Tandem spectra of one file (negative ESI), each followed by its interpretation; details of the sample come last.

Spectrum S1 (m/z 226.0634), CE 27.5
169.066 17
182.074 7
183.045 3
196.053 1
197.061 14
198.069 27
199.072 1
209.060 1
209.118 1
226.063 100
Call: Neutral losses: CO to 198.069, CO2 to 182.074.

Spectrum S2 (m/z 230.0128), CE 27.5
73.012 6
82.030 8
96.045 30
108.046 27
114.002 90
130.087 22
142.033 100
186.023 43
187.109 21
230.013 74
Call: [M-H]- of C8H9NO5S; best candidate, uncertain: O=C(O)C1CSC2(C(=O)O)CCC(=O)N12. Likely class: Carboxylic acids and derivatives.
Peaks: m/z 73.012 C3H5S- | m/z 82.030 C4H4NO- | m/z 96.045 C5H6NO- | m/z 108.046 C6H6NO- | m/z 114.002 C4H4NOS- | m/z 142.033 C6H8NOS- loss of C2O4 | m/z 186.023 C7H8NO3S- loss of CO2 | m/z 230.013 C8H8NO5S- (precursor)
Structure candidates for C8H9NO5S [M-H]-, most likely first: O=C(O)C1CSC2(C(=O)O)CCC(=O)N12: 0.53 | other: 0.47

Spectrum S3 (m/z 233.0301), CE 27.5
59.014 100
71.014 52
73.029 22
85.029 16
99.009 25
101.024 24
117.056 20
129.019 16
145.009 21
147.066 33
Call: Ion C8H9O8-, likely [M-H]- of C8H10O8; structure open.
Peaks: m/z 59.014 C2H3O2- | m/z 71.014 C3H3O2- | m/z 73.029 C3H5O2- | m/z 85.029 C4H5O2- | m/z 99.009 C4H3O3- | m/z 101.024 C4H5O3- | m/z 117.056 C5H9O3- | m/z 129.019 C5H5O4-

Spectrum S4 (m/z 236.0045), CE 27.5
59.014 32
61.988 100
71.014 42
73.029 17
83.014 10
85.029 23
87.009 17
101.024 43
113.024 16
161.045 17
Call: Ranked ion formulas (unconfirmed): C6H6NO9- (90% of fragment height). Under C6H6NO9-: peaks explained: 101.024 C4H5O3-, 87.009 C3H3O3-, 85.029 C4H5O2-, 83.014 C4H3O2-, 73.029 C3H5O2-, 71.014 C3H3O2-, 59.014 C2H3O2-.

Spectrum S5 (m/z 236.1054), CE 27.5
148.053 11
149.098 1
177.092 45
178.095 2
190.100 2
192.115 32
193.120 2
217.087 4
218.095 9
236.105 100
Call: Neutral losses: H2O to 218.095, CO2 to 192.115.

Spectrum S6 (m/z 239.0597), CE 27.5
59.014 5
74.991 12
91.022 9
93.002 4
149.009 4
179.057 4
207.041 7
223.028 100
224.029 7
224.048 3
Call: Ranked ion formulas (unconfirmed): C8H15O6S- (56% of fragment height). If right, neutral C8H16O6S, [M-H]-. Under C8H15O6S-: peaks explained: 223.028 C7H11O6S-, 149.009 C4H5O6-, 91.022 C3H7OS-, 74.991 C2H3OS-, 59.014 C2H3O2-.

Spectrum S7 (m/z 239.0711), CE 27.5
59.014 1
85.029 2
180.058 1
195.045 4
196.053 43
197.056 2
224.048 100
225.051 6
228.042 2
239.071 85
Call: Ion C15H11O3-, likely [M-H]- of C15H12O3; structure open.

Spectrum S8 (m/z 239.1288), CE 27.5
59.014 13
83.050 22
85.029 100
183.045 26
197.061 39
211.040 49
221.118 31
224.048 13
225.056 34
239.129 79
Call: Best ion formula, uncertain: C13H19O4-. The call may need more than this one scan.
Peaks: m/z 59.014 C2H3O2- | m/z 83.050 C5H7O- | m/z 85.029 C4H5O2- | m/z 221.118 C13H17O3- loss of H2O | m/z 239.129 C13H19O4- (precursor)

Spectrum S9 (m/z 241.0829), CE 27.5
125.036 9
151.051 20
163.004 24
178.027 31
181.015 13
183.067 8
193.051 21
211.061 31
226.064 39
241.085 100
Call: Low-mass fragments fit 151.051 C7H7N2O2-, 125.036 C5H5N2O2-.

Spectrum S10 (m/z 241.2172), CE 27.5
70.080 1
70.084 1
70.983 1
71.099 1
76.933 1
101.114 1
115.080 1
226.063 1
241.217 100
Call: Ion C15H29O2-, likely [M-H]- of C15H30O2; structure open.

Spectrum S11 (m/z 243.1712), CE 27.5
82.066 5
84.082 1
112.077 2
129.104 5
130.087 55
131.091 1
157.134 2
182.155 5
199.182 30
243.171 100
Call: Ion C12H23N2O3-, likely [M-H]- of C12H24N2O3; structure open. Likely class: Carboxylic acids and derivatives.
Peaks: m/z 82.066 C5H8N- | m/z 129.104 C6H13N2O- | m/z 130.087 C6H12NO2- | m/z 182.155 C11H20NO- loss of CH3NO2 | m/z 199.182 C11H23N2O- loss of CO2 | m/z 243.171 C12H23N2O3- (precursor)
Structure candidates for C12H24N2O3 [M-H]-, most likely first: Leucylleucine, CC(C)CC(N)C(=O)NC(CC(C)C)C(=O)O: 0.30 | H-Leu-Ile-OH, CCC(C)C(NC(=O)C(N)CC(C)C)C(=O)O: 0.13 | H-Ile-Leu-OH, CCC(C)C(N)C(=O)NC(CC(C)C)C(=O)O: 0.05 | Isoleucylisoleucine, CCC(C)C(N)C(=O)NC(C(=O)O)C(C)CC: 0.04 | other: 0.48

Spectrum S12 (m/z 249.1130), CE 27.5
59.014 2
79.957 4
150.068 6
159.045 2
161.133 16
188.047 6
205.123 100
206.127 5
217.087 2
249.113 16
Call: Ion C14H17O4-, likely [M-H]- of C14H18O4; structure open.
Peaks: m/z 161.133 C12H17- loss of C2O4 | m/z 205.123 C13H17O2- loss of CO2 | m/z 249.113 C14H17O4- (precursor)

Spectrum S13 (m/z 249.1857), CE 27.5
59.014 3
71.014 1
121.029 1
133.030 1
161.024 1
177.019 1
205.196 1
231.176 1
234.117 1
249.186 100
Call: A weak lead: FA 16:3, C16H26O2, [M-H]-.
Peaks: m/z 59.014 C2H3O2- | m/z 71.014 C3H3O2- | m/z 205.196 C15H25- loss of CO2 | m/z 231.176 C16H23O- loss of H2O | m/z 249.186 C16H25O2- (precursor)

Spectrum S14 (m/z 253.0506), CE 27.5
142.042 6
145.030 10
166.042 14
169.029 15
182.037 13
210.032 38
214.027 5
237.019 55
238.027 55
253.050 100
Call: Ion C15H9O4-, likely [M-H]- of C15H10O4; structure open.
Peaks: m/z 142.042 C10H6O-• | m/z 145.030 C9H5O2- | m/z 253.050 C15H9O4- (precursor)

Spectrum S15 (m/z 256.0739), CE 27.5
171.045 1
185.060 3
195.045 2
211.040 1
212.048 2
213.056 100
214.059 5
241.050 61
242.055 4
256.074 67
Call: Ion C13H10N3O3-, likely [M-H]- of C13H11N3O3; structure open.

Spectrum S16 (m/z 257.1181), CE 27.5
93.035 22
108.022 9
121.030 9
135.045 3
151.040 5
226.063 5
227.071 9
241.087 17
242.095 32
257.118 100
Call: Composition C16H17O3-; not identified further.

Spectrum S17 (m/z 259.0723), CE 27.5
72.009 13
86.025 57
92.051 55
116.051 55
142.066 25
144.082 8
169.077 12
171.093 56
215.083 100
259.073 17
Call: [M-H]- of C13H12N2O4; best candidate, uncertain: O=C(O)C1Cc2c([nH]c3ccccc23)C(C(=O)O)N1. Likely class: Harmala alkaloids.
Peaks: m/z 72.009 C2H2NO2- | m/z 86.025 C3H4NO2- | m/z 92.051 C6H6N- | m/z 116.051 C8H6N- | m/z 142.066 C10H8N- | m/z 144.082 C10H10N- | m/z 169.077 C11H9N2- loss of C2H2O4 | m/z 171.093 C11H11N2- loss of C2O4 | m/z 215.083 C12H11N2O2- loss of CO2 | m/z 259.073 C13H11N2O4- (precursor)
Structure candidates for C13H12N2O4 [M-H]-, most likely first: O=C(O)C1Cc2c([nH]c3ccccc23)C(C(=O)O)N1: 0.64 | other: 0.36

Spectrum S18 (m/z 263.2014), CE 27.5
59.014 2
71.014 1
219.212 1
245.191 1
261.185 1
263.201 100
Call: A weak lead: FA 17:3, C17H28O2, [M-H]-.
Peaks: m/z 59.014 C2H3O2- | m/z 71.014 C3H3O2- | m/z 263.201 C17H27O2- (precursor)

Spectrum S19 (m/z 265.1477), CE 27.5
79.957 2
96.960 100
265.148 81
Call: [M-H]- of C12H26O4S; probably Dodecyl sulfate, CCCCCCCCCCCCOS(=O)(=O)O or a near isomer. Likely class: Organic sulfuric acids and derivatives.
Peaks: m/z 96.960 HO4S- | m/z 265.148 C12H25O4S- (precursor)
Structure candidates for C12H26O4S [M-H]-, most likely first: Dodecyl sulfate, CCCCCCCCCCCCOS(=O)(=O)O: 0.71 | other: 0.29

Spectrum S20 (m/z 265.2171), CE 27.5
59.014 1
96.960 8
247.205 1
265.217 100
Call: Composition C17H29O2-; not identified further.

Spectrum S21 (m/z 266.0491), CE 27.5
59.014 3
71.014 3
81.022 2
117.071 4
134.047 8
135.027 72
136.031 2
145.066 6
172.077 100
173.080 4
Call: Low-mass fragments fit 145.066 C10H9O-, 134.047 C5H4N5-.

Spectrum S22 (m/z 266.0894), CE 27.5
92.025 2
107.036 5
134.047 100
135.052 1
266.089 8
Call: Likely Adenosine, Nc1ncnc2c1ncn2C1OC(CO)C(O)C1O (C10H13N5O4, [M-H]-).
Peaks: m/z 134.047 C5H4N5- deprotonated adenine | m/z 266.089 C10H12N5O4- (precursor)
Structure candidates for C10H13N5O4 [M-H]-, most likely first: Adenosine, Nc1ncnc2c1ncn2C1OC(CO)C(O)C1O: 0.78 | other: 0.22

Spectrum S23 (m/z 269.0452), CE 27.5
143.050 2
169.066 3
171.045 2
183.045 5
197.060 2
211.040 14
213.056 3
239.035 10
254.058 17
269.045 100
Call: Composition C15H9O5-; not identified further.

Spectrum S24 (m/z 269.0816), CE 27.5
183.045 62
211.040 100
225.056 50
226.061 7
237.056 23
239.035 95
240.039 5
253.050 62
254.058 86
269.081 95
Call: Composition C16H13O4-; not identified further.

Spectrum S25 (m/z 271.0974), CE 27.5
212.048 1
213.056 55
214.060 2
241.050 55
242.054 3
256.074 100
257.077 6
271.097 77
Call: Composition C16H15O4-; not identified further.
Peaks: m/z 213.056 C13H9O3- loss of C3H6O | m/z 241.050 C14H9O4- loss of C2H6 | m/z 271.097 C16H15O4- (precursor)

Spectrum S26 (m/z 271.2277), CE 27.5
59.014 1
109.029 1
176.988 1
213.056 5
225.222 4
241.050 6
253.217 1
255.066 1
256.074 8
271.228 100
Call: Neutral losses: H2O to 253.217, CH2O2 to 225.222. Low-mass fragments fit 59.014 C2H3O2-.

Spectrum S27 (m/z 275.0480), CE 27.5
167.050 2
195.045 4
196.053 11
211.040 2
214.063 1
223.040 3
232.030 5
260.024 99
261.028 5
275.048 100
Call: Ion C15H12ClO3-, likely [M-H]- of C15H13ClO3; structure open.

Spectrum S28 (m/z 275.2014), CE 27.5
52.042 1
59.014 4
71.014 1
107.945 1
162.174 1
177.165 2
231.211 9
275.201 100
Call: Neutral losses: CO2 to 231.211. Low-mass fragments fit 71.014 C3H3O2-, 59.014 C2H3O2-.

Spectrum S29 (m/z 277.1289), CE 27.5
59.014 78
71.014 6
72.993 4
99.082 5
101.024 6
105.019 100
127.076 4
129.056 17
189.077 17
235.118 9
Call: Ranked ion formulas (unconfirmed): C12H21O7- (76% of fragment height). If right, neutral C12H22O7, [M-H]-. Under C12H21O7-: assigned ions: 189.077 C8H13O5-, 129.056 C6H9O3-, 105.019 C3H5O4-, 101.024 C4H5O3-, 99.082 C6H11O-, 72.993 C2HO3-, 71.014 C3H3O2-, 59.014 C2H3O2-.

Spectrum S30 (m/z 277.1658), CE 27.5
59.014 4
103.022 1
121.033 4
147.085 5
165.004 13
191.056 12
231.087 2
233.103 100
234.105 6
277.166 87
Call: Ranked ion formulas (unconfirmed): C13H25O6- (51% of fragment height). If right, neutral C13H26O6, [M-H]-. Under C13H25O6-: fragments: 233.103 C10H17O6-, 191.056 C7H11O6-, 59.014 C2H3O2-.

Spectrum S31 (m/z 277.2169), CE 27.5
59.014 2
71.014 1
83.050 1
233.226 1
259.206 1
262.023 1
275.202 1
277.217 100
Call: Ion C18H29O2-, likely [M-H]- of C18H30O2; structure open. Likely class: Fatty Acyls.
Peaks: m/z 59.014 C2H3O2- | m/z 71.014 C3H3O2- | m/z 83.050 C5H7O- | m/z 277.217 C18H29O2- (precursor)

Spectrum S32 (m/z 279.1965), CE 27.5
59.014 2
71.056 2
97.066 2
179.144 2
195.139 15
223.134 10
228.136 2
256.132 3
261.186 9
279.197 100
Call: Probably FA 17:3;O, C17H28O3, as [M-H]-.
Peaks: m/z 59.014 C2H3O2- | m/z 97.066 C6H9O- | m/z 179.144 C12H19O- | m/z 195.139 C12H19O2- loss of C5H8O | m/z 223.134 C13H19O3- loss of C4H8 | m/z 279.197 C17H27O3- (precursor)

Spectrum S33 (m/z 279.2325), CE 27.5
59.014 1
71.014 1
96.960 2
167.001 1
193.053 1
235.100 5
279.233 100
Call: Low-mass fragments fit 71.014 C3H3O2-, 59.014 C2H3O2-.

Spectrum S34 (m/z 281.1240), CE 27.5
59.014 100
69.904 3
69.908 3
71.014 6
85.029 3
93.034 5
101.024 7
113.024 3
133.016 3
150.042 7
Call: Ion C11H21O8-, likely [M+CH3COO]- of C9H18O6; structure open.
Peaks: m/z 59.014 C2H3O2- | m/z 71.014 C3H3O2- | m/z 93.034 C6H5O- | m/z 101.024 C4H5O3-
Structure candidates for C9H18O6 [M+CH3COO]-, most likely first: 2-(hydroxymethyl)-6-propan-2-yloxyoxane-3,4,5-triol, CC(C)OC1OC(CO)C(O)C(O)C1O: 0.11 | 2,5-bis(hydroxymethyl)-2-propan-2-yloxyoxolane-3,4-diol, CC(C)OC1(CO)OC(CO)C(O)C1O: 0.04 | other: 0.85

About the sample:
Source given for the study: Bletilla striata
Acquired on: Q Exactive
Data set: Reference metabolome of Bletilla striata, several tissues, redundant spectra removed
